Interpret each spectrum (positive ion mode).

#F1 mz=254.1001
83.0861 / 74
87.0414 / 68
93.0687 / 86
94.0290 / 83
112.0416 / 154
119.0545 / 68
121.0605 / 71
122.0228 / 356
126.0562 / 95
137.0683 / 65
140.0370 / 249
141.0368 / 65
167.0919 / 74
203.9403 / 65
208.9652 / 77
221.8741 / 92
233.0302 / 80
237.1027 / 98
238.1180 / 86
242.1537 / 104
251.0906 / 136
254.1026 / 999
By mass alone: 83.0861 C6H11+. No formula scored well. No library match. RT 1.9 min.

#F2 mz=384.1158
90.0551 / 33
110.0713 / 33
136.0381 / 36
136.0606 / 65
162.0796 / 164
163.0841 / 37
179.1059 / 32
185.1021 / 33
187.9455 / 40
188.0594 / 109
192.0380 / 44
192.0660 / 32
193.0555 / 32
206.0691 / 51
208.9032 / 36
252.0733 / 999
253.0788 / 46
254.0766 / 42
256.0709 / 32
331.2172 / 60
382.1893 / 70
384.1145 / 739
[M+H]+ of C14H17N5O8; best candidate, uncertain: S-N6-succinyladenosine, O=C(O)CC(Nc1ncnc2c1ncn2C1OC(CO)C(O)C1O)C(=O)O. (p = 0.52). RT 2.0 min.
Peak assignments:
136.0606 = C4H10NO4+
162.0796 = C9H10N2O+•
252.0733 = C9H10N5O4+
384.1145 = precursor
Chance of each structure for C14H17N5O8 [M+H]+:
S-N6-succinyladenosine, O=C(O)CC(Nc1ncnc2c1ncn2C1OC(CO)C(O)C1O)C(=O)O (52%)
something else (48%)

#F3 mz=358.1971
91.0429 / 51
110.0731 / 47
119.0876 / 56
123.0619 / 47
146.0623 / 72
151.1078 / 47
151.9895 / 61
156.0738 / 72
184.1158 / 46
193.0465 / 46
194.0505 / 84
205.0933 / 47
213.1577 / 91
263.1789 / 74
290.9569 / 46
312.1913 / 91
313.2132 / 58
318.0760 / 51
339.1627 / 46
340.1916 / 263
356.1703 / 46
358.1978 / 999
The ion is C16H28N3O6+. This scan alone may not settle the call. RT 2.1 min.

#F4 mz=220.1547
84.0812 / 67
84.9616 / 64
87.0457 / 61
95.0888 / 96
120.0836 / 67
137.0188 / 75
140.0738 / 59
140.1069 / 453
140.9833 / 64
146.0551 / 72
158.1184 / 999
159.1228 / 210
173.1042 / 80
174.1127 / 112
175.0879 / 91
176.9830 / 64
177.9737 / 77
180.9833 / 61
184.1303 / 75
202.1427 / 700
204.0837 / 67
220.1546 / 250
Likely formula C10H21NO4 ([M+H]+, ion C10H22NO4+). This scan alone may not settle the call. (p = 0.76). RT 2.1 min.
Peak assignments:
84.0812 = C5H10N+
140.1069 = C8H14NO+
158.1184 = C8H16NO2+
174.1127 = C8H16NO3+
220.1546 = precursor

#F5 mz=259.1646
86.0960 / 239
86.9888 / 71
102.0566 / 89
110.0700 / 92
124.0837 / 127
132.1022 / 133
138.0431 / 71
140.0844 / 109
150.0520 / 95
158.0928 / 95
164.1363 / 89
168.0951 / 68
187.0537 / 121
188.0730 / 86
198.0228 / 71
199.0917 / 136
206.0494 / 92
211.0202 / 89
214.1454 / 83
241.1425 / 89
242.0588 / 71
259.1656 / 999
Tentative composition C12H23N2O4+. This scan alone may not settle the call. RT 2.1 min.

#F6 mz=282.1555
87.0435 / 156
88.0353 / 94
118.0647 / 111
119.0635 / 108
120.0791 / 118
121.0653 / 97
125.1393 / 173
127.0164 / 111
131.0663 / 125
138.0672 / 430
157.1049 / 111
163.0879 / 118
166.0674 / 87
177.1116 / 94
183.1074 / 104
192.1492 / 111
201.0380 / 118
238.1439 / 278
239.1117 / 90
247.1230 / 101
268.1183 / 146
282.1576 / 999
By mass alone: 118.0647 C8H8N+, 87.0435 C4H7O2+. No formula scored well. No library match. RT 2.1 min.

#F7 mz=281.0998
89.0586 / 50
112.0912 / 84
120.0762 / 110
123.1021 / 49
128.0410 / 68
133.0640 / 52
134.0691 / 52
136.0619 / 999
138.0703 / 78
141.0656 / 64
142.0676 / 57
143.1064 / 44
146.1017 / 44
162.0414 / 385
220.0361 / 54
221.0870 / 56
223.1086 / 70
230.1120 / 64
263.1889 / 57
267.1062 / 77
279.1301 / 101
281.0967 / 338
Likely formula C10H12N6O4 ([M+H]+, ion C10H13N6O4+). This scan alone may not settle the call. (p = 0.87). RT 2.2 min.
Peak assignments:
136.0619 = C5H6N5+
141.0656 = C6H9N2O2+
162.0414 = C6H4N5O+
220.0361 = C9H6N3O4+
281.0967 = precursor
Chance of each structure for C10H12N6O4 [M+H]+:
3-hydroxy-2-(7H-purin-6-ylcarbamoylamino)butanoic acid, CC(O)C(NC(=O)Nc1ncnc2nc[nH]c12)C(=O)O (30%)
CC(O)C(NC(=O)Nc1ncnc2[nH]ncc12)C(=O)O (4%)
Nc1ncnc2c1ncn2C1OC(NC=O)C(O)C1O (3%)
something else (63%)

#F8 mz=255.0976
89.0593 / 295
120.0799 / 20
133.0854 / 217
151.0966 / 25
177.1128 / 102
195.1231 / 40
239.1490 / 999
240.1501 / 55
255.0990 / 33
The ion is C11H15N2O5+. This scan alone may not settle the call. Much of the strong signal is not assigned to this ion. RT 2.2 min.

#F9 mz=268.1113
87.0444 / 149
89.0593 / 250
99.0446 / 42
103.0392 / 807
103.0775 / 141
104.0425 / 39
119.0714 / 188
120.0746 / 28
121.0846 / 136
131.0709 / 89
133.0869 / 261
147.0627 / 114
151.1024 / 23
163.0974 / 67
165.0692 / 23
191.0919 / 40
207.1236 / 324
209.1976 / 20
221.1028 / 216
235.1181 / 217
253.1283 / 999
By mass alone: 89.0593 C4H9O2+, 87.0444 C4H7O2+. No formula scored well. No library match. RT 2.2 min.

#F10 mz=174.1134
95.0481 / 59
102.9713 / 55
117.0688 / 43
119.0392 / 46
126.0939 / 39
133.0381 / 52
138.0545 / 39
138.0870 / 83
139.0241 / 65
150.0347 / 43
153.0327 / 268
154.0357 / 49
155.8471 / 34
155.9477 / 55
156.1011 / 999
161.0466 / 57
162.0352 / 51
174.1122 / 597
Likely formula C8H15NO3 ([M+H]+, ion C8H16NO3+). This scan alone may not settle the call. (p = 0.78). RT 2.2 min.
Peak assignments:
156.1011 = C8H14NO2+
174.1122 = precursor

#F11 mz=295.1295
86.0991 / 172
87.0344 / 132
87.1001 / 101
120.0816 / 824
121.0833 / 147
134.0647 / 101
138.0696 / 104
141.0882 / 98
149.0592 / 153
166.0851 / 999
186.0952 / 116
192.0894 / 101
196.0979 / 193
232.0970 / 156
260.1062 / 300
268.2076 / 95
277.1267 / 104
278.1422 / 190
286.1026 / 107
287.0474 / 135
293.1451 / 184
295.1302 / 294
The ion is C14H19N2O5+. RT 2.3 min.

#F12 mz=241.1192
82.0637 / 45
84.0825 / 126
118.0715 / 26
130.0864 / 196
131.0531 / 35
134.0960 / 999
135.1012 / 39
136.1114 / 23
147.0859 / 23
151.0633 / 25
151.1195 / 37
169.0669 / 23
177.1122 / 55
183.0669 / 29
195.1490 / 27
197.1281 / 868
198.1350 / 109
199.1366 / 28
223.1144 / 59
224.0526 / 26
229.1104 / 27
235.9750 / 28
Likely formula C11H16N2O4 ([M+H]+, ion C11H17N2O4+). This scan alone may not settle the call. (p = 0.73). RT 2.3 min.
Peak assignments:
130.0864 = C6H12NO2+
134.0960 = C9H12N+
197.1281 = C10H17N2O2+

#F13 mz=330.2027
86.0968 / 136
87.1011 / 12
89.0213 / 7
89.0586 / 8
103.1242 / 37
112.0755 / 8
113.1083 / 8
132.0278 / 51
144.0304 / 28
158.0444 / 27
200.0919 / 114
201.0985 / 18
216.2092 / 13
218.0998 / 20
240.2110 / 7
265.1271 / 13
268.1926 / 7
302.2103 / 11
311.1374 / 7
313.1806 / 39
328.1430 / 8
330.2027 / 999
Likely formula C15H27N3O5 ([M+H]+, ion C15H28N3O5+). (p = 0.82). RT 2.3 min.
Peak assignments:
86.0968 = C5H12N+
112.0755 = C6H10NO+
113.1083 = C6H13N2+
158.0444 = C6H8NO4+
200.0919 = C9H14NO4+
330.2027 = precursor
Chance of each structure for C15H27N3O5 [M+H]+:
CC(C)CCNC(=O)C(CC(C)C)NC(=O)C1OC1C(=O)NO (10%)
CCC(C)C(NC(=O)C1OC1C(=O)O)C(=O)NCCCCCN (8%)
CNCCCCNC(=O)C(CC(C)C)NC(=O)C1OC1C(=O)O (7%)
something else (75%)

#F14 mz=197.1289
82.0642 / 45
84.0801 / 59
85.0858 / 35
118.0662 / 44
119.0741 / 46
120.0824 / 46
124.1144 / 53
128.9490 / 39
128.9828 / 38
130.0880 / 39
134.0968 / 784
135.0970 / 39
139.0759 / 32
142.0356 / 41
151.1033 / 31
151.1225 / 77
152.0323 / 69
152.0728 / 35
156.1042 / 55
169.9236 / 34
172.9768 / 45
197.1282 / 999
Likely formula C10H16N2O2 ([M+H]+, ion C10H17N2O2+). (p = 0.85). RT 2.3 min.
Peak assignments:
84.0801 = C5H10N+
118.0662 = C8H8N+
134.0968 = C9H12N+
139.0759 = C8H11O2+
151.1225 = C9H15N2+
197.1282 = precursor
Chance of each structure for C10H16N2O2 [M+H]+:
Amyclenomycin, NC1C=CC(CCC(N)C(=O)O)C=C1 (11%)
alpha-Amino-1H-pyrrole-1-hexanoic acid, NC(CCCCn1cccc1)C(=O)O (5%)
something else (84%)

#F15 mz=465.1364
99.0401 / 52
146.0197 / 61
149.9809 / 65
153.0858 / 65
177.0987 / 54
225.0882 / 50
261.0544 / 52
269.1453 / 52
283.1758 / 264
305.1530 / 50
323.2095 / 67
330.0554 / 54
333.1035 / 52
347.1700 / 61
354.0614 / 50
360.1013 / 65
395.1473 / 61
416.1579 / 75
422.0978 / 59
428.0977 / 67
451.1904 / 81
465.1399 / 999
Tentative composition C20H26NaO11+. This scan alone may not settle the call. RT 2.3 min.

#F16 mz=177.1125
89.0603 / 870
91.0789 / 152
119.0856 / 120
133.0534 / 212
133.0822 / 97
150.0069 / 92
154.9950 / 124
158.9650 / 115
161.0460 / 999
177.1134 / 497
Tentative composition C8H17O4+. RT 2.4 min.

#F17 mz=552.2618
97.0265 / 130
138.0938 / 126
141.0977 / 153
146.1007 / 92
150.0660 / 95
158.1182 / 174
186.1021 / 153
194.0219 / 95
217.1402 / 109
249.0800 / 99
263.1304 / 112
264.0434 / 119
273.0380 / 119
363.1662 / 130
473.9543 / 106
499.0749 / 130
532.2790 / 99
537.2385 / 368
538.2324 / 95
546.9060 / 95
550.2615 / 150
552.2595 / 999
By mass alone: 158.1182 C8H16NO2+. No formula scored well. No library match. RT 2.5 min.

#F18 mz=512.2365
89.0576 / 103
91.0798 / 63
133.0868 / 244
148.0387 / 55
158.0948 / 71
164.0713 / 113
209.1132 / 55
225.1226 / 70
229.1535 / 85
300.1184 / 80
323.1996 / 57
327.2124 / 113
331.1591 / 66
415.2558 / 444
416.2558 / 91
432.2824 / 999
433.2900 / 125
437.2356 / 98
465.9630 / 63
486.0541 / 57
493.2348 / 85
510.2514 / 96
Tentative composition C18H42NO13S+. This scan alone may not settle the call. RT 2.6 min.

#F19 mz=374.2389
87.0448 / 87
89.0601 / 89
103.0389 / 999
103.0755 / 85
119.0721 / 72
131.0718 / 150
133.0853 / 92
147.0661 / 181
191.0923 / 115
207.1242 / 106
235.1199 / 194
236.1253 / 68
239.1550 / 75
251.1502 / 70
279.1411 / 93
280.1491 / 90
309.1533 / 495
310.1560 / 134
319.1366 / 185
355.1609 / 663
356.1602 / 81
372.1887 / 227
Tentative composition C15H36NO9+. Much of the strong signal is not assigned to this ion. RT 2.6 min.

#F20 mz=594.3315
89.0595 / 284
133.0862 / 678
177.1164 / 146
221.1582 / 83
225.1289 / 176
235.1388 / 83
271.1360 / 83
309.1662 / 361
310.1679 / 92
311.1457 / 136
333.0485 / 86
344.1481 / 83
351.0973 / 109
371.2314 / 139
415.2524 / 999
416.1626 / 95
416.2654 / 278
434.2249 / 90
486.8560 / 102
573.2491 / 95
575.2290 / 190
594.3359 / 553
The ion is C24H52NO15+. Class: Organooxygen compounds. This scan alone may not settle the call. (p = 0.91). RT 2.6 min.
Peak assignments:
89.0595 = C4H9O2+
133.0862 = C6H13O3+
415.2524 = C18H39O10+
416.2654 = C21H38NO7+
434.2249 = C16H36NO12+
594.3359 = precursor

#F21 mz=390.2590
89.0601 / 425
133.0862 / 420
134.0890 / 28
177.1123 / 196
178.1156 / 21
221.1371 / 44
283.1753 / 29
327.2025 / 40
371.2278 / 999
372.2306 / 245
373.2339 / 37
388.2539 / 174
By mass alone: 133.0862 C6H13O3+, 89.0601 C4H9O2+. No formula scored well. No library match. RT 2.7 min.

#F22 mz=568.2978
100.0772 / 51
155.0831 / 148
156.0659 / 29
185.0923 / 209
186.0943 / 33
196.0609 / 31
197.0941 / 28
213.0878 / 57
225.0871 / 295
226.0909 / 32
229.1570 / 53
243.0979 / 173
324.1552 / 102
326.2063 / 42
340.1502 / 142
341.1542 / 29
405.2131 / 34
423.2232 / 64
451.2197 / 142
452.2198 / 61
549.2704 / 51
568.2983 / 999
By mass alone: 156.0659 C7H10NO3+. No formula scored well. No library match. RT 2.7 min.

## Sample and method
Source: Homo sapiens
Mass spectrometer: maXis impact HD
Preparation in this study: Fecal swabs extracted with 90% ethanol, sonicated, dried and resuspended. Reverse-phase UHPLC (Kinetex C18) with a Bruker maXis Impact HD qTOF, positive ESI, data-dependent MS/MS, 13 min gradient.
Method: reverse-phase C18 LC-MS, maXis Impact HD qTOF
Material: stool (fecal swab)
Extract: 90% ethanol-water
Study: American Gut Phase 1 - Metabolomics
Repository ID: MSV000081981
